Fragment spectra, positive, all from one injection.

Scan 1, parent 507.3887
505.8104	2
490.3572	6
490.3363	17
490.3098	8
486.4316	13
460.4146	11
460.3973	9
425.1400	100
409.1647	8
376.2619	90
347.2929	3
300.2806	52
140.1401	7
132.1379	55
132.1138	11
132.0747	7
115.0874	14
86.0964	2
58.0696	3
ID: Fragments with one fitting formula: 132.1379 C7H18NO+, 132.1138 C5H14N3O+. RT 38 s.

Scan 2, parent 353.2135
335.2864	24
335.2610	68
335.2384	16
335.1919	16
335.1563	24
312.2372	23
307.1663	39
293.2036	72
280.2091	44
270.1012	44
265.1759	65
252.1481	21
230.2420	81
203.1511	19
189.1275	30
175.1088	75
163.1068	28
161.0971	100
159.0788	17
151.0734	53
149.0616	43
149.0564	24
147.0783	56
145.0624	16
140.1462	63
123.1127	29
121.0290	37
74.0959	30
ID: Fragments with one fitting formula: 163.1068 C6H15N2O3+, 74.0959 C4H12N+. RT 51 s.

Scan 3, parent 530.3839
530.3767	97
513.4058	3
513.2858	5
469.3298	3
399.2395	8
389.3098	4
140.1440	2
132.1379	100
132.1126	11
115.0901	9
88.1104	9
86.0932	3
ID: Fragments with one fitting formula: 132.1379 C7H18NO+, 132.1126 C5H14N3O+. RT 70 s.

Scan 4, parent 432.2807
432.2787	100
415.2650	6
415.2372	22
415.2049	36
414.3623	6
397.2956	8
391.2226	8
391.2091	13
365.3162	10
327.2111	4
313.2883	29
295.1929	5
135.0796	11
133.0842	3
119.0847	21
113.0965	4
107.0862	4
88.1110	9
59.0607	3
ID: Best ion formula, uncertain: C18H42NO10+. This spectrum alone may not be enough to confirm it. RT 165 s.

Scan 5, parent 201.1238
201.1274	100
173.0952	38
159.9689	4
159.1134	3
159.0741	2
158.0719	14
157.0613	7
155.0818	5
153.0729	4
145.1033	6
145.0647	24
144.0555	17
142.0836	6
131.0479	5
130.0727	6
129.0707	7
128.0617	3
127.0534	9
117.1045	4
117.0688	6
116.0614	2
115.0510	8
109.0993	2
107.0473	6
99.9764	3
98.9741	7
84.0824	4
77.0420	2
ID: Mass differences fit C2H6O to 155.0818. Fragments with one fitting formula: 127.0534 C10H7+. RT 43 s.

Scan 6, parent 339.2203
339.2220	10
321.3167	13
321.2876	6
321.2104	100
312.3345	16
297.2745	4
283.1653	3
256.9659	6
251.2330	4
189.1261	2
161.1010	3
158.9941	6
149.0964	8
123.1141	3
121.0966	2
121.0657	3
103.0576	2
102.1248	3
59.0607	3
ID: Fragments with one fitting formula: 149.0964 C10H13O+. Ranked ion formulas (unconfirmed): C16H35O5S+ 0.10; C18H32N2O2P+ 0.08. RT 151 s.

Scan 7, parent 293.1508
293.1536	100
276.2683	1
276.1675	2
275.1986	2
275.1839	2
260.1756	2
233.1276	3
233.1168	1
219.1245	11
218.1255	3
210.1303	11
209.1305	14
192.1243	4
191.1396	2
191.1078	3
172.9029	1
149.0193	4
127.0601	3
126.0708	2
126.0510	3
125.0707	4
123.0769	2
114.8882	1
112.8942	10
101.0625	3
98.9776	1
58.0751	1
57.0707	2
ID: Mass differences fit C2H4O2 to 233.1276. Fragments with one fitting formula: 57.0707 C4H9+. RT 33 s.

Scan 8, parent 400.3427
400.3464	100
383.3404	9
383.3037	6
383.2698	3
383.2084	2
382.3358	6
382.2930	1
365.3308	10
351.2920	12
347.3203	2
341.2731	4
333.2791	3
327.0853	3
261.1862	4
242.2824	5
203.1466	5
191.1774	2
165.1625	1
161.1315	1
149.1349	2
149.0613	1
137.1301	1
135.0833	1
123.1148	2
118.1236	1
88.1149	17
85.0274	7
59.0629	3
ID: Fragments with one fitting formula: 161.1315 C12H17+, 85.0274 C4H5O2+. RT 143 s.

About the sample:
Species: Mus musculus
Study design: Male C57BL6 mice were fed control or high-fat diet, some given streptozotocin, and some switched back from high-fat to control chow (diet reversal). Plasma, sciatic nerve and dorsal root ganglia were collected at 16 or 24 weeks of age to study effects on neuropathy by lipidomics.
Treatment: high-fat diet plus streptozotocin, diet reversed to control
Material: dorsal root ganglia
Time: 24 weeks of age
Strain: C57BL/6
Project: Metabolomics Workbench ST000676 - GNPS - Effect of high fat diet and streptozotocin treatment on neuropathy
